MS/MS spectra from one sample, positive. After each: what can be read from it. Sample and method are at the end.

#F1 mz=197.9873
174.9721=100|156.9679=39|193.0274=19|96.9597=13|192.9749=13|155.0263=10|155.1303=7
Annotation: Tentative composition C9H6Cl2N+. Some main peaks are unassigned, so the spectrum may be mixed. RT = 66 s

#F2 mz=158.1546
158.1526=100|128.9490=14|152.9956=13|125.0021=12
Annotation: Tentative composition C9H20NO+. RT = 50 s

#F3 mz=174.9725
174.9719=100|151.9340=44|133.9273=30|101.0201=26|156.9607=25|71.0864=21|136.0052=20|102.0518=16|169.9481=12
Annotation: Tentative composition C7H5Cl2O+. A better scan would help confirm this. Some main peaks are unassigned, so the spectrum may be mixed. RT = 67 s

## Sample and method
Source: Rosmarinus officinalis
Mass spectrometer: Maxis II qTOF
This injection: setting: plant zone 1; method: Maxis II qTOF; material: leaf
Project: Rosmarinus officinalis - Rosemary plant - 3D molecular cartography
Accession: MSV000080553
